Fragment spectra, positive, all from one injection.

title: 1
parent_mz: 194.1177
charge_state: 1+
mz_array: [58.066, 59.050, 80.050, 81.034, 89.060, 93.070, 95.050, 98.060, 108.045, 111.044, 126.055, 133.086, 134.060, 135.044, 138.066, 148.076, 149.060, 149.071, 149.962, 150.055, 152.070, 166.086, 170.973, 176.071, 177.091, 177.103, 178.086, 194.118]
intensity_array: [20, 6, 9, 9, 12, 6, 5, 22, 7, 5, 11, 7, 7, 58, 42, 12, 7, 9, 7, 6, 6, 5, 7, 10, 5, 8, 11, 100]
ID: Likely formula C11H15NO2 ([M+H]+, ion C11H16NO2+). tR 1.5 min.
Peak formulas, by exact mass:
  58.066 C3H8N+
  59.050 C3H7O+
  80.050 C5H6N+
  81.034 C5H5O+
  93.070 C7H9+
  95.050 C6H7O+ loss of C5H9NO
  98.060 C5H8NO+ loss of C6H8O
  108.045 C6H6NO+ loss of C5H10O
  111.044 C6H7O2+ loss of C5H9N
  126.055 C6H8NO2+ loss of C5H8
  134.060 C8H8NO+ loss of C3H8O
  135.044 C8H7O2+ loss of C3H9N
  148.076 C9H10NO+ loss of C2H6O
  149.060 C9H9O2+ loss of C2H7N
  150.055 C8H8NO2+ loss of C3H8
  152.070 C8H10NO2+ loss of C3H6
  166.086 C9H12NO2+ loss of C2H4
  177.091 C11H13O2+ loss of NH3
  178.086 C10H12NO2+ loss of CH4
  194.118 C11H16NO2+ precursor

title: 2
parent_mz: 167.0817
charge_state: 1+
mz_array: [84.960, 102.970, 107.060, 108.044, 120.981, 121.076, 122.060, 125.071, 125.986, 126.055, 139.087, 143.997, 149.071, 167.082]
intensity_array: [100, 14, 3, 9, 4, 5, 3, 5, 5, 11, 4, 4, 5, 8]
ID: Likely formula C8H10N2O2 ([M+H]+, ion C8H11N2O2+). Much of the strong signal is not assigned to this ion. tR 1.5 min.

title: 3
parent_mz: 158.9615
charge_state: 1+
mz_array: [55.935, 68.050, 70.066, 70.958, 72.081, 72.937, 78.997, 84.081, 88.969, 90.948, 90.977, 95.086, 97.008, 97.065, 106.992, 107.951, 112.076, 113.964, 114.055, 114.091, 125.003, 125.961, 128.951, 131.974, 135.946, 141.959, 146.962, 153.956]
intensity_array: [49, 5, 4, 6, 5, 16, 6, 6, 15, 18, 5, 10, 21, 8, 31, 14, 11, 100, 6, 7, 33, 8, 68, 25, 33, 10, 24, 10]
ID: Reads as inorganic or metal-containing ion. tR 1.4 min.

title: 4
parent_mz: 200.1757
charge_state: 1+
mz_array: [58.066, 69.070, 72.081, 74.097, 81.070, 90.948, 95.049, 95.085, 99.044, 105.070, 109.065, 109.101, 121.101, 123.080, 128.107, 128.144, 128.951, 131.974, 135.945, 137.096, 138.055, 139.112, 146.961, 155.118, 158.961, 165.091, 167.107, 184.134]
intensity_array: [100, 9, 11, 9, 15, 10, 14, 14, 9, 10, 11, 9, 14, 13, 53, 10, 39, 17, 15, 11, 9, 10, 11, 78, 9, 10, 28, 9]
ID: Tentative composition C10H22N3O+. tR 1.3 min.
Peak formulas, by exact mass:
  58.066 C3H8N+
  69.070 C5H9+
  72.081 C4H10N+
  74.097 C4H12N+
  81.070 C6H9+
  95.049 C6H7O+
  95.085 C7H11+
  105.070 C8H9+ loss of C2H13N3O
  109.065 C7H9O+ loss of C3H13N3
  109.101 C8H13+ loss of C2H9N3O
  121.101 C9H13+ loss of CH9N3O
  128.107 C7H14NO+ loss of C3H8N2
  128.144 C8H18N+ loss of C2H4N2O
  139.112 C9H15O+ loss of CH7N3
  155.118 C8H15N2O+ loss of C2H7N

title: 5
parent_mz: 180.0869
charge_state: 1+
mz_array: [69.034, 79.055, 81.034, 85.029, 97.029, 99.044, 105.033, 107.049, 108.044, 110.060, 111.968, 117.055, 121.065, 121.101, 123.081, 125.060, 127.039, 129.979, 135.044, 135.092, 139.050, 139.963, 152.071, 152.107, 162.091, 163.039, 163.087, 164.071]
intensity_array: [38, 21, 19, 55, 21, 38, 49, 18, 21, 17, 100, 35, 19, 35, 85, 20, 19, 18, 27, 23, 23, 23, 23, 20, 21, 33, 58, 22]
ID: The ion is C6H14NO5+. Much of the strong signal is not assigned to this ion. tR 1.4 min.

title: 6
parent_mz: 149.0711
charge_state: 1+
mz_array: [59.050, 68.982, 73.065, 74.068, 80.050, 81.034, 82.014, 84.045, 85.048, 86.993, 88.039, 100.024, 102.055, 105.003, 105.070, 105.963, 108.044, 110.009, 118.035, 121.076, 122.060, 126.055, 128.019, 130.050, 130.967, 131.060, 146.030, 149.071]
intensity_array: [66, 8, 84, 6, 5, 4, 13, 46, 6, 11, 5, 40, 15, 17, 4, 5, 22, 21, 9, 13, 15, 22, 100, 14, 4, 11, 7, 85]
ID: The ion is C8H9N2O+. A better scan would help confirm this. tR 1.3 min.

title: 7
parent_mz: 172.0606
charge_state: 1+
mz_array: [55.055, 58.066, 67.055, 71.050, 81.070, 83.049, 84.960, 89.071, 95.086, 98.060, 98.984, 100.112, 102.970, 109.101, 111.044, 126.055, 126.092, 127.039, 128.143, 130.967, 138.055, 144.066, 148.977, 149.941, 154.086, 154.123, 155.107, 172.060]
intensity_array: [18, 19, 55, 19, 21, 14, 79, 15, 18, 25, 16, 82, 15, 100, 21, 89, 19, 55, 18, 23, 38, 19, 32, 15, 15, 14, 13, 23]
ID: The ion is C7H10NO4+. A better scan would help confirm this. tR 1.4 min.

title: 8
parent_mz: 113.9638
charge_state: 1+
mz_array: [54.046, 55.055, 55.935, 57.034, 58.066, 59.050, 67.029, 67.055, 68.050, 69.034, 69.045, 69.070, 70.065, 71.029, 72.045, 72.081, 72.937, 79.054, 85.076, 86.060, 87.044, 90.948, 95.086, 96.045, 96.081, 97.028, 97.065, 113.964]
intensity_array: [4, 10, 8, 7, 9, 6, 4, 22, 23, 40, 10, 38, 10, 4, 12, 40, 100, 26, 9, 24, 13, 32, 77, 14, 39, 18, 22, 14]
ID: Reads as iron adduct ion (FeC2H4NO+). A better scan would help confirm this. tR 1.2 min.

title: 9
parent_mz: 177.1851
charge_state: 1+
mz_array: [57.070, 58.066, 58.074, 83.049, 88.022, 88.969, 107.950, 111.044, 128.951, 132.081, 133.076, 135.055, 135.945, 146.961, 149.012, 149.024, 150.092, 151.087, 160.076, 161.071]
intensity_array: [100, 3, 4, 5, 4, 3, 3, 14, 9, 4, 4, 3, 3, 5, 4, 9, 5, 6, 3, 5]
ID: Tentative composition C10H25O2+. tR 1.4 min.
Ranked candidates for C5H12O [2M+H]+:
  Methyl tert-butyl ether, COC(C)(C)C, p=0.30
  other, p=0.70
Peak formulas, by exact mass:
  57.070 C4H9+

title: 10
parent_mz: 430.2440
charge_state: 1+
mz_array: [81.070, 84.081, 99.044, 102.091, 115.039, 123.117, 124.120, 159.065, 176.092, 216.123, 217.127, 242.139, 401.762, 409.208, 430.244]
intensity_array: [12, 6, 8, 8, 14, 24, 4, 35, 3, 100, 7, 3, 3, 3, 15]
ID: [M+H]+ of C21H35NO8, probably COC(=O)CCC(=O)OCCN1C(C)(C)CC(OC(=O)CCC(=O)OC)CC1(C)C. Class: Carboxylic acids and derivatives. tR 1.4 min.
Ranked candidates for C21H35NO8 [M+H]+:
  COC(=O)CCC(=O)OCCN1C(C)(C)CC(OC(=O)CCC(=O)OC)CC1(C)C, p=0.77
  other, p=0.23
Peak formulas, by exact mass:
  81.070 C6H9+
  84.081 C5H10N+ tetrahydropyridinium (piperidine type)
  99.044 C5H7O2+
  102.091 C5H12NO+
  115.039 C5H7O3+ (piece *C(=O)CCC(=O)OC)
  123.117 C9H15+
  159.065 C7H11O4+ (piece *CCOC(=O)CCC(=O)OC)
  216.123 C10H18NO4+
  430.244 C21H36NO8+ precursor

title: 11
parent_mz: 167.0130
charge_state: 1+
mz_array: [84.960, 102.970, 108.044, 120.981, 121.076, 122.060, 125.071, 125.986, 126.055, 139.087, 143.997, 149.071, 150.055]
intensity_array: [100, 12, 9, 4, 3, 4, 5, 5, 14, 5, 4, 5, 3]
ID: Reads as calcium adduct ion (CaC5H7N2O2+). tR 1.4 min.

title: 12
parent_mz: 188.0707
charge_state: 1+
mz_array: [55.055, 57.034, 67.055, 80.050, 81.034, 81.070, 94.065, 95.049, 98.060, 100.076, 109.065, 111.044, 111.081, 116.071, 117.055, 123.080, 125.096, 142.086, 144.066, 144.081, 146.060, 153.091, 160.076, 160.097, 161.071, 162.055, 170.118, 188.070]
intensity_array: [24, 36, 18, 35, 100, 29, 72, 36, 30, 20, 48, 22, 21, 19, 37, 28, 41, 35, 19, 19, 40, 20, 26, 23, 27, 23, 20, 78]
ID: Tentative composition C11H10NO2+. tR 1.2 min.

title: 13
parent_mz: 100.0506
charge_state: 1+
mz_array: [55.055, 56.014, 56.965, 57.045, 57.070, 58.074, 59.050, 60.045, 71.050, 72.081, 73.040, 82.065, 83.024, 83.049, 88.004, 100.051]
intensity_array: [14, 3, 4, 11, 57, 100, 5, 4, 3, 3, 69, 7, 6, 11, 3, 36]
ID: Likely formula C3H5N3O ([M+H]+, ion C3H6N3O+). Much of the strong signal is not assigned to this ion. tR 1.3 min.

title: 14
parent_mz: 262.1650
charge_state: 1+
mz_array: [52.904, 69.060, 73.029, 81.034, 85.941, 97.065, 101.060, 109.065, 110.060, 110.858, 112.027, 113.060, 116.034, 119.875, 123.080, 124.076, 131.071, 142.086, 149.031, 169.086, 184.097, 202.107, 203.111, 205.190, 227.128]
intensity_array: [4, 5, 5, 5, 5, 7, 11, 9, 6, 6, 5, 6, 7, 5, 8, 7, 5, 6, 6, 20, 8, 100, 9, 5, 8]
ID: Tentative composition C12H24NO5+. tR 1.3 min.
Peak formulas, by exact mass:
  73.029 C3H5O2+
  81.034 C5H5O+
  97.065 C6H9O+
  101.060 C5H9O2+
  109.065 C7H9O+
  110.060 C6H8NO+
  113.060 C6H9O2+
  116.034 C4H6NO3+
  123.080 C8H11O+
  124.076 C7H10NO+
  131.071 C6H11O3+
  142.086 C7H12NO2+
  169.086 C9H13O3+ loss of C3H11NO2
  184.097 C9H14NO3+ loss of C3H10O2
  202.107 C9H16NO4+ loss of C3H8O
  227.128 C12H19O4+ loss of H2O + NH3

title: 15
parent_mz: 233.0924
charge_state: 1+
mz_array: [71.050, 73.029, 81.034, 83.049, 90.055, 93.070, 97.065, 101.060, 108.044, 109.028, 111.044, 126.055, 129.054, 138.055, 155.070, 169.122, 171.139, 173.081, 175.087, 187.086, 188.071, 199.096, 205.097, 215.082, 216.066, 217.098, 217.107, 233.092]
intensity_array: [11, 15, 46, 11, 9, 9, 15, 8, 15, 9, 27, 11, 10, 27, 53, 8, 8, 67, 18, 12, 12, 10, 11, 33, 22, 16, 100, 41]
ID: The ion is C12H13N2O3+. tR 1.3 min.
Peak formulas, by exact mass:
  71.050 C4H7O+
  73.029 C3H5O2+
  81.034 C5H5O+
  83.049 C5H7O+
  90.055 C3H8NO2+
  93.070 C7H9+
  97.065 C6H9O+
  101.060 C5H9O2+
  108.044 C6H6NO+
  109.028 C6H5O2+
  111.044 C6H7O2+
  126.055 C6H8NO2+
  129.054 C6H9O3+
  138.055 C7H8NO2+ loss of C5H5NO
  155.070 C8H11O3+ loss of C4H2N2
  187.086 C11H11N2O+ loss of CH2O2
  188.071 C11H10NO2+ loss of CH3NO
  205.097 C11H13N2O2+ loss of CO
  215.082 C12H11N2O2+ loss of H2O
  216.066 C12H10NO3+ loss of NH3
  233.092 C12H13N2O3+ precursor

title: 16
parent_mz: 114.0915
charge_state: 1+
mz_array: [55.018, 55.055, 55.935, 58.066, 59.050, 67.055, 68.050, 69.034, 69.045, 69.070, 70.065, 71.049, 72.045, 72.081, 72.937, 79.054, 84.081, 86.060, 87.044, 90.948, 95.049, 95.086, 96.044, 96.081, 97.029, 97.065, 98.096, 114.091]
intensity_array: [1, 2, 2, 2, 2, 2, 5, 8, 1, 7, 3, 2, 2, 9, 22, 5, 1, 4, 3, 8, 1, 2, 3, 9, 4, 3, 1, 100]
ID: Likely formula C6H11NO ([M+H]+, ion C6H12NO+). tR 1.2 min.
Ranked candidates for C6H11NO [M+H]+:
  Caprolactam, OC1=NCCCCC1, p=0.13
  3-iminohexan-2-one, CCCC(=N)C(C)=O, p=0.05
  other, p=0.82
Peak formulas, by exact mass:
  55.018 C3H3O+ loss of C3H9N
  55.055 C4H7+ loss of C2H5NO
  58.066 C3H8N+ loss of C3H4O
  59.050 C3H7O+ loss of C3H5N
  67.055 C5H7+ loss of CH5NO
  68.050 C4H6N+ loss of C2H6O
  69.034 C4H5O+ loss of C2H7N
  69.070 C5H9+ loss of CH3NO
  70.065 C4H8N+ loss of C2H4O
  71.049 C4H7O+ loss of C2H5N
  72.045 C3H6NO+ loss of C3H6
  72.081 C4H10N+ loss of C2H2O
  79.054 C6H7+ loss of H2O + NH3
  84.081 C5H10N+ loss of CH2O
  86.060 C4H8NO+ loss of C2H4
  96.081 C6H10N+ loss of H2O
  97.065 C6H9O+ loss of NH3
  114.091 C6H12NO+ precursor

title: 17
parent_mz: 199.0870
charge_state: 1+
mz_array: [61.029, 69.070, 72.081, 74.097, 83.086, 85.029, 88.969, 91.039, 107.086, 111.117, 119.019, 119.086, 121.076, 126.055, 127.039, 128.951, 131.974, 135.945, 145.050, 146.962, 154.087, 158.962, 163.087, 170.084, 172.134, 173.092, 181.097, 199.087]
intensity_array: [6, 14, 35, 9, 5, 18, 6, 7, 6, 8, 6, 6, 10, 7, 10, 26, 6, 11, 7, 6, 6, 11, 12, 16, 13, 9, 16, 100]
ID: By mass alone: 121.076 C7H9N2+, 119.086 C9H11+, 111.117 C8H15+, 107.086 C8H11+, 83.086 C6H11+, 69.070 C5H9+. Formula: undetermined. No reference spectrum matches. tR 1.4 min.

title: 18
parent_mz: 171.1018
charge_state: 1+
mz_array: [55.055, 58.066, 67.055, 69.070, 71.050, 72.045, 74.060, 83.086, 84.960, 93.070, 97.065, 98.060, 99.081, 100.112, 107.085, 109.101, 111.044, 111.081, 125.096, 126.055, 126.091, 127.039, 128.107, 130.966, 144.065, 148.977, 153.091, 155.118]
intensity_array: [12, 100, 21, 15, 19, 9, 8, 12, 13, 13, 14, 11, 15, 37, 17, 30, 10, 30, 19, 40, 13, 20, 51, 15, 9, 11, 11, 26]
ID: Likely formula C9H14O3 ([M+H]+, ion C9H15O3+). Much of the strong signal is not assigned to this ion. tR 1.3 min.

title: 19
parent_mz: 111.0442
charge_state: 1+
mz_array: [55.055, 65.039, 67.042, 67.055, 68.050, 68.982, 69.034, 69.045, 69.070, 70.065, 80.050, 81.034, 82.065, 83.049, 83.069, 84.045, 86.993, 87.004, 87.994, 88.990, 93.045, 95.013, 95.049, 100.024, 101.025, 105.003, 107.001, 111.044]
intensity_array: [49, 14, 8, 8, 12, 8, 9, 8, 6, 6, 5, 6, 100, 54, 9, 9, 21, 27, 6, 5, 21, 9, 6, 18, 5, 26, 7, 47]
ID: Likely formula C6H6O2 ([M+H]+, ion C6H7O2+). tR 1.2 min.

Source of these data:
Sample origin: Homo sapiens
Acquired on: Q Exactive
Sample: material: human milk
Keywords: Human milk, Breastmilk
Accession: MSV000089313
